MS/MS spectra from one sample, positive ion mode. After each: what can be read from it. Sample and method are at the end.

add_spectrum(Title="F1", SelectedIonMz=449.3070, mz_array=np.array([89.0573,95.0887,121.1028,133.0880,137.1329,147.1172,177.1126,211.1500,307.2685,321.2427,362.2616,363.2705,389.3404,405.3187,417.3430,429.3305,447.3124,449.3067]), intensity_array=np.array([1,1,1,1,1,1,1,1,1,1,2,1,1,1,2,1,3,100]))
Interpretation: Ion C28H42NaO3+, likely [M+Na]+ of C28H42O3; structure open. Another ion of the same compound would help confirm this. tR 8.1 min.
Peak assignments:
  121.1028 = C9H13+
  137.1329 = C10H17+
  147.1172 = C11H15+
  211.1500 = C16H19+
  405.3187 = C27H42NaO+ (CO2 lost)
  449.3067 = C28H42NaO3+ precursor

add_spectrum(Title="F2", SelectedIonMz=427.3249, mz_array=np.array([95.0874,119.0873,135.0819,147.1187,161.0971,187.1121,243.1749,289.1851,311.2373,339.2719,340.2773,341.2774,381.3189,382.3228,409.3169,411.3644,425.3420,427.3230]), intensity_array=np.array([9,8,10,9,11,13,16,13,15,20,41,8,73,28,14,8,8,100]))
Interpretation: The ion is C28H43O3+. This scan alone may not settle the call. tR 8.1 min.
Peak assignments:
  95.0874 = C7H11+
  119.0873 = C9H11+
  135.0819 = C9H11O+
  147.1187 = C11H15+
  161.0971 = C11H13O+
  187.1121 = C13H15O+
  243.1749 = C17H23O+
  311.2373 = C22H31O+
  339.2719 = C24H35O+ (C4H8O2 lost)
  381.3189 = C27H41O+ (CH2O2 lost)
  427.3230 = C28H43O3+ precursor

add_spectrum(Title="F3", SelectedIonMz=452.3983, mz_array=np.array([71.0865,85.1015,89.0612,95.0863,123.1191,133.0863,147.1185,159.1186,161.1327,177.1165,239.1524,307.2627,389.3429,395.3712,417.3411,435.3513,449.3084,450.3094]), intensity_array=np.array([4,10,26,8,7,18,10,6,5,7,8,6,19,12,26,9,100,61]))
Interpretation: Ion formula probably C24H54NO6+. This scan alone may not settle the call. Much of the strong signal is not assigned to this ion. tR 8.2 min.

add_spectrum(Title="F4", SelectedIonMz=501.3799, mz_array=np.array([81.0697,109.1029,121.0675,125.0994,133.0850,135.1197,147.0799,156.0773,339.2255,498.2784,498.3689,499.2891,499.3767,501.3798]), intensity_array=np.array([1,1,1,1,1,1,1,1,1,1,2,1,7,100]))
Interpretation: Ion formula probably C26H54NaO7+. Another ion of the same compound would help confirm this. tR 8.2 min.

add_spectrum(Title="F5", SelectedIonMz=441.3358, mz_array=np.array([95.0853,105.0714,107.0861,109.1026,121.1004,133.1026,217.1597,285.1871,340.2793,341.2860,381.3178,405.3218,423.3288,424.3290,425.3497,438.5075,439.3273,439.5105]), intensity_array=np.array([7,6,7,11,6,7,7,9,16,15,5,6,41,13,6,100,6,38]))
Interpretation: Losses from the precursor: H2O to 423.3288. Small ions: 109.1026 C8H13+. No confident formula. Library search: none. tR 8.2 min.

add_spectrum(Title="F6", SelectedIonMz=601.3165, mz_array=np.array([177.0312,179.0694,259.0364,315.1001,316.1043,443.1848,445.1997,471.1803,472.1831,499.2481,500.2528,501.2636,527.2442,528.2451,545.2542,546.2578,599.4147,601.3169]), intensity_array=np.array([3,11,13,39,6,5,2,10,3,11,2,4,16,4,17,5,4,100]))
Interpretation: Ion C28H51NaO10P+, likely [M+Na]+ of C28H51O10P; structure open. This scan alone may not settle the call. tR 8.3 min.
Peak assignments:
  443.1848 = C19H33NaO8P+
  471.1803 = C20H33NaO9P+
  527.2442 = C24H41NaO9P+ (C4H10O lost)
  545.2542 = C24H43NaO10P+ (C4H8 lost)
  601.3169 = C28H51NaO10P+ precursor

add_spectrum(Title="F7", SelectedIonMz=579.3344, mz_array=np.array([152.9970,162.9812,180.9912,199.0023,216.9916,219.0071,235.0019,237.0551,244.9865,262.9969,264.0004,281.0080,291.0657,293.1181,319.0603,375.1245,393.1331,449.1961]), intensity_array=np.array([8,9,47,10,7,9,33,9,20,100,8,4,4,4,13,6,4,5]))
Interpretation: Ion C28H52O10P+, likely [M+H]+ of C28H51O10P; structure open. This scan alone may not settle the call. tR 8.3 min.
Chance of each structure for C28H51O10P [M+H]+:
  CCCCOC(=O)CC(C(=O)OCCCC)P(=O)(OCCCC)C(CC(=O)OCCCC)C(=O)OCCCC (in silico): 0.13
  not listed: 0.87
Peak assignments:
  152.9970 = C3H6O5P+
  162.9812 = C4H4O5P+
  180.9912 = C4H6O6P+
  216.9916 = C7H6O6P+
  244.9865 = C8H6O7P+
  393.1331 = C16H26O9P+
  449.1961 = C20H34O9P+

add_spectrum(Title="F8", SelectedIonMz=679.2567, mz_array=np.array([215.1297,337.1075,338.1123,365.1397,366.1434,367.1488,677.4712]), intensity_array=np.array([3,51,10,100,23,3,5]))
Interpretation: Tentative formulas, best first: C40H39O10+ 0.21. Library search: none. tR 8.3 min.

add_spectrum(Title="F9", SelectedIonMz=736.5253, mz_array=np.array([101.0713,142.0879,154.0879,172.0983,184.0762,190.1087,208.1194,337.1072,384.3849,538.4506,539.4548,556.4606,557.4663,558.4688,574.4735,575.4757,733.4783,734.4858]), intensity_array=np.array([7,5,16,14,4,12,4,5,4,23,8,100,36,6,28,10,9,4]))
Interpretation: Ion C38H74NO12+, likely [M+H]+ of C38H73NO12; structure open. tR 8.3 min.
Chance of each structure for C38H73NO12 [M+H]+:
  CCCCCCCCCCCCCCCCCCCCCCC(O)C(=O)NC(COC1OC(CO)C(O)C(O)C1O)C(O)C(O)CCCC(=O)O (in silico): 0.13
  not listed: 0.87
Peak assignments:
  142.0879 = C7H12NO2+
  154.0879 = C8H12NO2+
  172.0983 = C8H14NO3+
  190.1087 = C8H16NO4+
  538.4506 = C32H60NO5+
  556.4606 = C32H62NO6+
  574.4735 = C32H64NO7+

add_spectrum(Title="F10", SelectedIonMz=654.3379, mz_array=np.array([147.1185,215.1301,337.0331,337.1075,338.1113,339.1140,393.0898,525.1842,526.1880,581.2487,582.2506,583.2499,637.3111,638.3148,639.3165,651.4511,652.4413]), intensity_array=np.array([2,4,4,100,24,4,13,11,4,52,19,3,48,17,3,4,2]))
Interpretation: Losses from the precursor: NH3 to 637.3111. Tentative formulas, best first: C35H48N3O9+ 0.12. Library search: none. tR 8.3 min.

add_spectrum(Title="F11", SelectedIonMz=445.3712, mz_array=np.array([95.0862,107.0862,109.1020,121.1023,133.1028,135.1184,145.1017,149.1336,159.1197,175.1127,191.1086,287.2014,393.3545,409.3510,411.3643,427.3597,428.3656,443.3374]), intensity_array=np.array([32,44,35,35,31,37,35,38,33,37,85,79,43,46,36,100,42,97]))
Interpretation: Ion C29H49O3+, likely [M+H]+ of C29H48O3; structure open. This scan alone may not settle the call. tR 8.4 min.
Peak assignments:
  95.0862 = C7H11+
  107.0862 = C8H11+
  109.1020 = C8H13+
  121.1023 = C9H13+
  133.1028 = C10H13+
  135.1184 = C10H15+
  145.1017 = C11H13+
  149.1336 = C11H17+
  175.1127 = C12H15O+
  191.1086 = C12H15O2+
  287.2014 = C19H27O2+
  409.3510 = C29H45O+ (2 H2O lost)
  427.3597 = C29H47O2+ (H2O lost)

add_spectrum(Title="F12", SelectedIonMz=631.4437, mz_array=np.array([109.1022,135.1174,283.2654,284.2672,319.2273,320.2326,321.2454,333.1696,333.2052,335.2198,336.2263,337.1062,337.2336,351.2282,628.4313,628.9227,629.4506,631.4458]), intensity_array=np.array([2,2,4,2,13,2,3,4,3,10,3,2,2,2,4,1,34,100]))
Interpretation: Ion formula probably C32H64NaO10+. Another ion of the same compound would help confirm this. tR 8.4 min.

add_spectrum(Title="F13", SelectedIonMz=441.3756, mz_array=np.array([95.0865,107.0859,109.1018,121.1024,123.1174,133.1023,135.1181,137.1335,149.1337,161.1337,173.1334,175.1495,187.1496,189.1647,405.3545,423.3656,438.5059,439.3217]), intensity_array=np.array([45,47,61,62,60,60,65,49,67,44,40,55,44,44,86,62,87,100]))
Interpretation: Ion C30H49O2+, likely [M+H]+ of C30H48O2; structure open. tR 8.4 min.
Peak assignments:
  95.0865 = C7H11+
  107.0859 = C8H11+
  109.1018 = C8H13+
  121.1024 = C9H13+
  123.1174 = C9H15+
  133.1023 = C10H13+
  135.1181 = C10H15+
  137.1335 = C10H17+
  149.1337 = C11H17+
  161.1337 = C12H17+
  173.1334 = C13H17+
  175.1495 = C13H19+
  187.1496 = C14H19+
  189.1647 = C14H21+
  405.3545 = C30H45+ (2 H2O lost)
  423.3656 = C30H47O+ (H2O lost)

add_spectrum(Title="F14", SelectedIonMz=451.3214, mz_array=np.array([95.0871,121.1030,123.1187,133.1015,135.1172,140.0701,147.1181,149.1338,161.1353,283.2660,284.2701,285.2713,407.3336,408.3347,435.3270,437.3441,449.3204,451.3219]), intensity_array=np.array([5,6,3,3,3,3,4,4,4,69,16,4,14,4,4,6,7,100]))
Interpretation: Ion formula probably C30H43O3+. This scan alone may not settle the call. tR 8.4 min.
Peak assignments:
  95.0871 = C7H11+
  121.1030 = C9H13+
  133.1015 = C10H13+
  135.1172 = C10H15+
  147.1181 = C11H15+
  149.1338 = C11H17+
  283.2660 = C18H35O2+
  407.3336 = C29H43O+ (CO2 lost)

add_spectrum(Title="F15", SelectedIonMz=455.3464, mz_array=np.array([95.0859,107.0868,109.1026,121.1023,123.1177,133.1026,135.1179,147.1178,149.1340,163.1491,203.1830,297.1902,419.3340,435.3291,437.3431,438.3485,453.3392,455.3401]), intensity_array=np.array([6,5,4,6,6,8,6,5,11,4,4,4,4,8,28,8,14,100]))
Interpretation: Small ions: 149.1340 C11H17+, 135.1179 C10H15+, 121.1023 C9H13+, 109.1026 C8H13+, 107.0868 C8H11+. No confident formula. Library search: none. tR 8.5 min.

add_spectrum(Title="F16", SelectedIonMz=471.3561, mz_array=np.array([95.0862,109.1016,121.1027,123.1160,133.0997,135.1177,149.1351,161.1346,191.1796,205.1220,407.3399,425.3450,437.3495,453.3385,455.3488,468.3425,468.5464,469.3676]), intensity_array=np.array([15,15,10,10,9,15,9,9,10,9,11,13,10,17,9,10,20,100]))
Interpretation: Losses from the precursor: CH2O2 + H2O to 407.3399. Small ions: 121.1027 C9H13+. No confident formula. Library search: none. tR 8.5 min.

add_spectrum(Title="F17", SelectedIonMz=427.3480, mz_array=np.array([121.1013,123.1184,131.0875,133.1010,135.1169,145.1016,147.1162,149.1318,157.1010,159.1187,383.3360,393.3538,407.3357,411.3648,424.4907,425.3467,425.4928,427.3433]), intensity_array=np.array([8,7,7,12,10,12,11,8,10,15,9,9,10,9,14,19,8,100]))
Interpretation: Small ions: 123.1184 C9H15+. No confident formula. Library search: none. tR 8.5 min.

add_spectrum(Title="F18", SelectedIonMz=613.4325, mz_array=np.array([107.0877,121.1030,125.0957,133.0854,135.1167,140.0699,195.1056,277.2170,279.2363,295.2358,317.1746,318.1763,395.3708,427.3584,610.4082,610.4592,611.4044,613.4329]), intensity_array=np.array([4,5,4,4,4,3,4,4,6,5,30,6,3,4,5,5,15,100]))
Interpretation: Ion C32H62NaO9+, likely [M+Na]+ of C32H62O9; structure open. Another ion of the same compound would help confirm this. tR 8.6 min.
Peak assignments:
  107.0877 = C8H11+
  121.1030 = C9H13+
  279.2363 = C18H31O2+
  395.3708 = C29H47+
  427.3584 = C29H47O2+
  613.4329 = C32H62NaO9+ precursor

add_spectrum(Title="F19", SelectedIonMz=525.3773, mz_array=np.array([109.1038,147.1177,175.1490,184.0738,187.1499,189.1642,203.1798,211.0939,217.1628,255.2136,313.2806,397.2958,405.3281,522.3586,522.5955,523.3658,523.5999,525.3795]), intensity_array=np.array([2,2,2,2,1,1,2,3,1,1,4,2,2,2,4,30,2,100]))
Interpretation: Ion C28H54NaO7+, likely [M+Na]+ of C28H54O7; structure open. tR 8.6 min.

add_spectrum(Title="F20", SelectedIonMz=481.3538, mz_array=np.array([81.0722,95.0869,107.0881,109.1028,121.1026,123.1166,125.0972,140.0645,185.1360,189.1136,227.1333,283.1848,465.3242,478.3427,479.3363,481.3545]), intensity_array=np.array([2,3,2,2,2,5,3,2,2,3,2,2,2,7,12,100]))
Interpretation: Small ions: 121.1026 C9H13+, 109.1028 C8H13+, 95.0869 C7H11+. No confident formula. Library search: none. tR 8.6 min.

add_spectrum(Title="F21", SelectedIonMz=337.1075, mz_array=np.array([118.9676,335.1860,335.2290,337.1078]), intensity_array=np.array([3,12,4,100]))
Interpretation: Ion formula probably C18H18NaO5+. This scan alone may not settle the call. tR 8.6 min.

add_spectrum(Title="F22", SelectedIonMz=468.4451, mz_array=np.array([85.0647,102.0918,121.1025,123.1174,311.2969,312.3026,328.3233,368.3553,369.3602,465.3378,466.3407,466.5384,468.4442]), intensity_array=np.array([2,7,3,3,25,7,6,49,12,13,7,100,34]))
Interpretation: The ion is C29H58NO3+. This scan alone may not settle the call. tR 8.6 min.

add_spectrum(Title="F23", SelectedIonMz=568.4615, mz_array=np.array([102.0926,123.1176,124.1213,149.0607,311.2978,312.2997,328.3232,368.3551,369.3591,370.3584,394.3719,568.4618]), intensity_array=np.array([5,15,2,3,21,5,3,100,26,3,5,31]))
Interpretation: Ion C33H62NO6+, likely [M+H]+ of C33H61NO6; structure open. tR 8.7 min.
Chance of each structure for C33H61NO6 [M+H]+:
  CCCCCCCCCCCCCCCCCC(=O)OCCN1C(C)(C)CC(OC(=O)CCC(=O)O)CC1(C)C (in silico): 0.22
  not listed: 0.78
Peak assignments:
  102.0926 = C5H12NO+
  123.1176 = C9H15+
  311.2978 = C20H39O2+
  368.3551 = C23H46NO2+
  394.3719 = C25H48NO2+
  568.4618 = C33H62NO6+ precursor

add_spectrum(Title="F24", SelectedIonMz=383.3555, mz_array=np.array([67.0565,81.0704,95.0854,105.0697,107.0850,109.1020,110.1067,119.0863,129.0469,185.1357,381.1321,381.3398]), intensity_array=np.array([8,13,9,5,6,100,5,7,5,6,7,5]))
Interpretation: Ion C24H47O3+, likely [M+H]+ of C24H46O3; structure open. tR 8.7 min.
Peak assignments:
  81.0704 = C6H9+
  95.0854 = C7H11+
  105.0697 = C8H9+
  107.0850 = C8H11+
  109.1020 = C8H13+
  119.0863 = C9H11+

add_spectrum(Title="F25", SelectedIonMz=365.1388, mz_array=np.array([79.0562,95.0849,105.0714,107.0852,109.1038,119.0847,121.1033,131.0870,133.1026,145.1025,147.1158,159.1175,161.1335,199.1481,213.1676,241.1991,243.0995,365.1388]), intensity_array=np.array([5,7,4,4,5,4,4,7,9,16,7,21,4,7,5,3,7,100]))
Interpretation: Ion formula probably C22H21O5+. tR 8.8 min.
Peak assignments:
  79.0562 = C6H7+
  95.0849 = C7H11+
  105.0714 = C8H9+
  107.0852 = C8H11+
  119.0847 = C9H11+
  121.1033 = C9H13+
  131.0870 = C10H11+
  133.1026 = C10H13+
  145.1025 = C11H13+
  147.1158 = C11H15+
  159.1175 = C12H15+
  365.1388 = C22H21O5+ precursor

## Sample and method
Organism: Homo sapiens
MS platform: maXis
Preparation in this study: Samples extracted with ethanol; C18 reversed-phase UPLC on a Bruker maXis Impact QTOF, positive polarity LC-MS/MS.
Method: C18 RP-UPLC maXis Impact positive mode
Clinical group: healthy late preterm infant
Material: oral cavity swab
Repository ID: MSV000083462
